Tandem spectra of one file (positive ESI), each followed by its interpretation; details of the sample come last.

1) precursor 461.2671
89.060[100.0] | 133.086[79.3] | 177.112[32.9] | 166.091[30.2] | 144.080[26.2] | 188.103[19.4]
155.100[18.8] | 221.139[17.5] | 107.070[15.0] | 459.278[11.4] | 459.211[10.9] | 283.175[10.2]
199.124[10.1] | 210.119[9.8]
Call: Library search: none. Formula: undetermined. Small ions: 133.086 C6H13O3+, 107.070 C4H11O3+, 89.060 C4H9O2+. Commonly read as 133.086 (polyethylene glycol unit), 89.060 (polyethylene glycol unit), though other structures fit. RT = 2.5 min

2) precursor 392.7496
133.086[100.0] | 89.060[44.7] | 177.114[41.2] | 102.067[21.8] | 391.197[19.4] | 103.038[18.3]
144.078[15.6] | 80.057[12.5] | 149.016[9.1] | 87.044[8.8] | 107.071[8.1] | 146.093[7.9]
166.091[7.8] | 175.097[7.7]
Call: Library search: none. Formula: undetermined. Small ions: 133.086 C6H13O3+, 107.071 C4H11O3+, 103.038 C4H7O3+, 89.060 C4H9O2+, 87.044 C4H7O2+. Commonly read as 133.086 (polyethylene glycol unit), 89.060 (polyethylene glycol unit), though other structures fit. RT = 2.4 min

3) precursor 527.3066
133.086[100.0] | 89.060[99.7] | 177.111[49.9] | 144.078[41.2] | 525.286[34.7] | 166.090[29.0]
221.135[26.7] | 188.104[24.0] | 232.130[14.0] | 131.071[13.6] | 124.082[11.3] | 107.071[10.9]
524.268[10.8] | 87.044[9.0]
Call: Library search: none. Formula: undetermined. Small ions: 133.086 C6H13O3+, 131.071 C6H11O3+, 107.071 C4H11O3+, 89.060 C4H9O2+, 87.044 C4H7O2+. Commonly read as 133.086 (polyethylene glycol unit), 89.060 (polyethylene glycol unit), though other structures fit. RT = 2.5 min

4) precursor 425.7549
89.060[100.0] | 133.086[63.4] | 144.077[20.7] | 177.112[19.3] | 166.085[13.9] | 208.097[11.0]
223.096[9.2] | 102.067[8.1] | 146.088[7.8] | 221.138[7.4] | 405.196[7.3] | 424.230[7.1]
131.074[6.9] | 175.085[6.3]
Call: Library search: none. Formula: undetermined. Small ions: 89.060 C4H9O2+. Commonly read as 89.060 (polyethylene glycol unit), though other structures fit. RT = 2.4 min

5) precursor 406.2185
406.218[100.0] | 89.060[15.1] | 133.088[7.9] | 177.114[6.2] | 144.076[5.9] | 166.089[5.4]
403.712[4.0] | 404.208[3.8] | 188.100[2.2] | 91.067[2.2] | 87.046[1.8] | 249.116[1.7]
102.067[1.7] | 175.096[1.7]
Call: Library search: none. Formula: undetermined. Small ions: 144.076 C5H10N3O2+, 89.060 C4H9O2+. Commonly read as 89.060 (polyethylene glycol unit), though other structures fit. RT = 2.4 min

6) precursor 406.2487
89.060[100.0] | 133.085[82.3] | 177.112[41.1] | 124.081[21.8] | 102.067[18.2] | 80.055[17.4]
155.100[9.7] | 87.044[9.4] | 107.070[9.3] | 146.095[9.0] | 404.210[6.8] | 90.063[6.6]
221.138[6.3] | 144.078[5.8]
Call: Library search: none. Formula: undetermined. Small ions: 89.060 C4H9O2+, 87.044 C4H7O2+. Commonly read as 89.060 (polyethylene glycol unit), though other structures fit. RT = 2.4 min

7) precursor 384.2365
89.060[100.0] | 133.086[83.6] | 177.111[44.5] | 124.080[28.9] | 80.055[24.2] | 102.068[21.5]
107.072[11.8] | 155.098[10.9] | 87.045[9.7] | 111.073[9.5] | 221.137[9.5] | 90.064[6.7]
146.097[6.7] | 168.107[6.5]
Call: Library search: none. Ranked ion formulas (unconfirmed): C20H34NO6+ (score 0.23, explains 53%). Small ions: 146.097 C10H12N+, 89.060 C4H9O2+, 87.045 C4H7O2+. Commonly read as 89.060 (polyethylene glycol unit), though other structures fit. RT = 2.3 min

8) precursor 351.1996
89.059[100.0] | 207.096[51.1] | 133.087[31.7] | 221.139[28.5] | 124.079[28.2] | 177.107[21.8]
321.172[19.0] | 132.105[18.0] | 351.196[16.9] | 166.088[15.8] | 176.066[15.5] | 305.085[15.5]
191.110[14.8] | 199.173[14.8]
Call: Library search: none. Formula: undetermined. Small ions: 133.087 C6H13O3+, 89.059 C4H9O2+. Commonly read as 133.087 (polyethylene glycol unit), 89.059 (polyethylene glycol unit), though other structures fit. RT = 2.2 min

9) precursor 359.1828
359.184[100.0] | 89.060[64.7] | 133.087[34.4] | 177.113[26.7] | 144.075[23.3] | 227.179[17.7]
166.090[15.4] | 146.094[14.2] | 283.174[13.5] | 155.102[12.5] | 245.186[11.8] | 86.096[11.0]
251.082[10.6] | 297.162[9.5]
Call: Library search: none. Formula: undetermined. Small ions: 89.060 C4H9O2+, 86.096 C5H12N+. Commonly read as 89.060 (polyethylene glycol unit), 86.096 (leucine or isoleucine immonium), though other structures fit. RT = 2.3 min

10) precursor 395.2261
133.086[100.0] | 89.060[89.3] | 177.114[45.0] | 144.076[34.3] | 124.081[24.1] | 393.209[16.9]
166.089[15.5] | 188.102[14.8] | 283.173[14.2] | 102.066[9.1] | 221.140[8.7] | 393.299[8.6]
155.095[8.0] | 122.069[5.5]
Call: Likely magnesium adduct ion: MgC18H33N3O5+. RT = 2.3 min

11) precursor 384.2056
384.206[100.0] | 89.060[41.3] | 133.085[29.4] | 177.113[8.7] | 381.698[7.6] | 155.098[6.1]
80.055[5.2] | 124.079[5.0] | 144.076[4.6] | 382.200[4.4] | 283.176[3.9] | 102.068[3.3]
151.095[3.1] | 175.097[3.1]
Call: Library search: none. Formula: undetermined. Small ions: 144.076 C5H10N3O2+, 89.060 C4H9O2+. Commonly read as 89.060 (polyethylene glycol unit), though other structures fit. RT = 2.3 min

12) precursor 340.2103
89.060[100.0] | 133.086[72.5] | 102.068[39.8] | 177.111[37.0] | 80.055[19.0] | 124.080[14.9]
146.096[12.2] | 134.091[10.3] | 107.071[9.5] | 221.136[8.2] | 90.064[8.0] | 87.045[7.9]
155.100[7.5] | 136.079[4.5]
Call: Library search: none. Ranked ion formulas (unconfirmed): C18H30NO5+ (score 0.19, explains 57%). Small ions: 146.096 C10H12N+, 133.086 C6H13O3+, 107.071 C4H11O3+, 89.060 C4H9O2+, 87.045 C4H7O2+. Commonly read as 133.086 (polyethylene glycol unit), 89.060 (polyethylene glycol unit), though other structures fit. RT = 2.2 min

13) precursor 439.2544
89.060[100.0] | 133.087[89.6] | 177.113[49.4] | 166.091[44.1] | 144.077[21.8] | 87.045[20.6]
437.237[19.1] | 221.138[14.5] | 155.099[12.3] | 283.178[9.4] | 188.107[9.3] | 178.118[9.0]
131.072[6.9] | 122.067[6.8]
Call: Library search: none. Formula: undetermined. Small ions: 89.060 C4H9O2+, 87.045 C4H7O2+. Commonly read as 89.060 (polyethylene glycol unit), though other structures fit. RT = 2.4 min

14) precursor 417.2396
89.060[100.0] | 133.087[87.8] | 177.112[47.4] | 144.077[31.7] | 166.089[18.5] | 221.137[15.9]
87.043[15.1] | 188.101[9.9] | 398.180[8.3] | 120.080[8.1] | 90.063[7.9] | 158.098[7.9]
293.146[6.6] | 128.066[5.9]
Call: Likely magnesium adduct ion: MgC13H37N4O9+. RT = 2.4 min

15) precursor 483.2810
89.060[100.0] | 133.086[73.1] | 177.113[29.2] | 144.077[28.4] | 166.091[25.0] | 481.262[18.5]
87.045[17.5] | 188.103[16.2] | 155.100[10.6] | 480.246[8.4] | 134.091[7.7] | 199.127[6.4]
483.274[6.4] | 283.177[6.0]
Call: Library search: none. Formula: undetermined. Small ions: 133.086 C6H13O3+, 89.060 C4H9O2+, 87.045 C4H7O2+. Commonly read as 133.086 (polyethylene glycol unit), 89.060 (polyethylene glycol unit), though other structures fit. RT = 2.5 min

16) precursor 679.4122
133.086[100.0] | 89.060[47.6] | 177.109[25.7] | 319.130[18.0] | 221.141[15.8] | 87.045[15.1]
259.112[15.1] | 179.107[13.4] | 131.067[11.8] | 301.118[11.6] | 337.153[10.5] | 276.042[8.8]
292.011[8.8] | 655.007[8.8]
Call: [M+H]+ of C30H62O16, probably HO-PEG15-OH, OCCOCCOCCOCCOCCOCCOCCOCCOCCOCCOCCOCCOCCOCCOCCO. This scan alone may not settle the call. RT = 2.3 min.
Assigned peaks: 259.112 C19H15O+; 179.107 C11H15O2+; 133.086 C6H13O3+ from *CCOCCOCCO; 89.060 C4H9O2+ from *CCOCCO; 87.045 C4H7O2+
Candidates for C30H62O16 [M+H]+, with the chance of each: HO-PEG15-OH, OCCOCCOCCOCCOCCOCCOCCOCCOCCOCCOCCOCCOCCOCCOCCO: 76%; something else: 24%

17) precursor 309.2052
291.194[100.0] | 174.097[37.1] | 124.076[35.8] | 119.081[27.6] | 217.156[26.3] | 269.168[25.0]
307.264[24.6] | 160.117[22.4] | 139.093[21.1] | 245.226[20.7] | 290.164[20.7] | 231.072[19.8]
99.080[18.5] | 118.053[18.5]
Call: Tentative composition C18H29O4+. This spectrum alone may not be enough to confirm it. Some main peaks are unassigned, so the spectrum may be mixed. RT = 2.6 min

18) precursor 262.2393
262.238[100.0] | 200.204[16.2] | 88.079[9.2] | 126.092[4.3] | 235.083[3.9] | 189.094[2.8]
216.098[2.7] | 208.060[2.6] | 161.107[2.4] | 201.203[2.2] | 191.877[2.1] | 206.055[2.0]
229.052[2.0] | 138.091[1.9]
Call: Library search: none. Formula: undetermined. RT = 2.5 min

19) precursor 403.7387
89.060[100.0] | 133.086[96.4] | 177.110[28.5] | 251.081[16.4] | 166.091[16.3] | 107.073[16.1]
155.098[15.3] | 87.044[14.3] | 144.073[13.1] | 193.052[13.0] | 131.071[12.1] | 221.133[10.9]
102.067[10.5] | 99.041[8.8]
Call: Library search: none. Formula: undetermined. Small ions: 133.086 C6H13O3+, 89.060 C4H9O2+, 87.044 C4H7O2+. Commonly read as 133.086 (polyethylene glycol unit), 89.060 (polyethylene glycol unit), though other structures fit. RT = 2.4 min

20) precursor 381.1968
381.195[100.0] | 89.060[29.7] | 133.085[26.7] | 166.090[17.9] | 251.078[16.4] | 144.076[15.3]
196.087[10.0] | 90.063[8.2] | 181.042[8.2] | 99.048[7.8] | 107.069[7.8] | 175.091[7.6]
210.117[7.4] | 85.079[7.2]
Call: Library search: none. Formula: undetermined. Small ions: 89.060 C4H9O2+. Commonly read as 89.060 (polyethylene glycol unit), though other structures fit. RT = 2.3 min

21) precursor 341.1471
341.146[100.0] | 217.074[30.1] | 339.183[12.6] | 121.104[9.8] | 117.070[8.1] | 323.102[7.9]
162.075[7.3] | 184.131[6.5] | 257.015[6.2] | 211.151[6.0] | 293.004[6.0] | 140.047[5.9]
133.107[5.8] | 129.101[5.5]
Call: Ion formula C17H22N2NaO4+; adduct and structure open. Another ion of the same compound would help confirm this. RT = 2.5 min

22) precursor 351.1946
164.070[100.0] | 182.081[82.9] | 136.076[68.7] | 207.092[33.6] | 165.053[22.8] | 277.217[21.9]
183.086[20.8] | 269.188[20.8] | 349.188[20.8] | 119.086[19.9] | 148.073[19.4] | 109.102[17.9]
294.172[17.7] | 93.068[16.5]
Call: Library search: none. Formula: undetermined. Small ions: 136.076 C8H10NO+, 119.086 C9H11+. Commonly read as 136.076 (tyrosine immonium), though other structures fit. RT = 2.5 min

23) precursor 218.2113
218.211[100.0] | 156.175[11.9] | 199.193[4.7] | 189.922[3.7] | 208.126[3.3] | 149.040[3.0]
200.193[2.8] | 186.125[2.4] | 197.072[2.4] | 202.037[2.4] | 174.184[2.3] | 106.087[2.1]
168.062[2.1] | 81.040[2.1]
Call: Tentative composition C12H28NO2+. RT = 2.5 min

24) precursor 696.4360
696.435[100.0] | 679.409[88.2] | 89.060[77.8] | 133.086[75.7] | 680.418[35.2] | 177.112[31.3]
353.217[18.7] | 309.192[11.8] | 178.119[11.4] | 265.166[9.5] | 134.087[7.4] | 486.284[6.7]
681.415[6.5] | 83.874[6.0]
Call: [M+NH4]+ of C30H62O16, probably HO-PEG15-OH, OCCOCCOCCOCCOCCOCCOCCOCCOCCOCCOCCOCCOCCOCCOCCO. Class: Organooxygen compounds. RT = 2.2 min.
Assigned peaks: 696.435 precursor; 679.409 C30H63O16+ loss of NH3; 353.217 C16H33O8+ from *CCOCCOCCOCCOCCOCCOCCOCCO; 309.192 C14H29O7+ from *CCOCCOCCOCCOCCOCCOCCO; 265.166 C12H25O6+ from *CCOCCOCCOCCOCCOCCO; 177.112 C8H17O4+ from *CCOCCOCCOCCO; 133.086 C6H13O3+ from *CCOCCOCCO; 89.060 C4H9O2+ from *CCOCCO
Candidates for C30H62O16 [M+NH4]+, with the chance of each: HO-PEG15-OH, OCCOCCOCCOCCOCCOCCOCCOCCOCCOCCOCCOCCOCCOCCOCCO: 73%; something else: 27%

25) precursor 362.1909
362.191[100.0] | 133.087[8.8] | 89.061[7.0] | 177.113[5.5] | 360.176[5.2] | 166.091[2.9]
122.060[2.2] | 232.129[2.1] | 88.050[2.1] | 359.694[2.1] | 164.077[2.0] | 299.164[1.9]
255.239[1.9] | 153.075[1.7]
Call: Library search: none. Formula: undetermined. Small ions: 133.087 C6H13O3+, 122.060 C7H8NO+, 89.061 C4H9O2+. Commonly read as 133.087 (polyethylene glycol unit), 89.061 (polyethylene glycol unit), though other structures fit. RT = 2.2 min

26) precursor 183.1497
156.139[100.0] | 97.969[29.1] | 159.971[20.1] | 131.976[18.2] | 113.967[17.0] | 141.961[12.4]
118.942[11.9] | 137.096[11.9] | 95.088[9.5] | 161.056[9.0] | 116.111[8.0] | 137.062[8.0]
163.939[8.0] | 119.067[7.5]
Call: Ion C10H19N2O+, likely [M+H]+ of C10H18N2O; structure open. RT = 2.4 min.
Assigned peaks: 156.139 C9H18NO+ loss of HCN; 137.096 C9H13O+ loss of CH6N2

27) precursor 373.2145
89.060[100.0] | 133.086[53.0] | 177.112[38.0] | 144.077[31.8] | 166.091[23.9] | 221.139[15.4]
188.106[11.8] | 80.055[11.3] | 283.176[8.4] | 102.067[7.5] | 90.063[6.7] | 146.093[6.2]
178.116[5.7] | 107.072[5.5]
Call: Likely magnesium adduct ion: MgC11H33N4O8+. RT = 2.3 min

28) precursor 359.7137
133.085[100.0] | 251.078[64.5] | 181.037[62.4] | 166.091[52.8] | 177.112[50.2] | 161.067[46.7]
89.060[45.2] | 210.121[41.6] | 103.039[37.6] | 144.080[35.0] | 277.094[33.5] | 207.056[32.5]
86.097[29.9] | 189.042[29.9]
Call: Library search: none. Formula: undetermined. Small ions: 103.039 C4H7O3+, 89.060 C4H9O2+, 86.097 C5H12N+. Commonly read as 89.060 (polyethylene glycol unit), 86.097 (leucine or isoleucine immonium), though other structures fit. RT = 2.2 min

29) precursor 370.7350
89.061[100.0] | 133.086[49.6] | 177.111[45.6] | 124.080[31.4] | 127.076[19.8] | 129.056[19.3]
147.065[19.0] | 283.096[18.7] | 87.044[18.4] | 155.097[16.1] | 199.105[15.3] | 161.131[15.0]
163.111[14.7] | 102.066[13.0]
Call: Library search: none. Formula: undetermined. Small ions: 133.086 C6H13O3+, 127.076 C7H11O2+, 102.066 C3H8N3O+, 87.044 C4H7O2+. Commonly read as 133.086 (polyethylene glycol unit), though other structures fit. RT = 2.3 min

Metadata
Species: Homo sapiens
MS platform: maXis
Preparation in this study: Fecal samples extracted with ethanol; C18 reversed-phase UPLC on a Bruker maXis Impact, positive-mode LC-MS/MS.
Study design: Fecal samples from American Gut Project participants, a subset chosen for high or low plant consumption.
Extract: ethanol
Material: feces
Method: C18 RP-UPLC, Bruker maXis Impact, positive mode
Title: AGP high/low plant consumption subset
Repository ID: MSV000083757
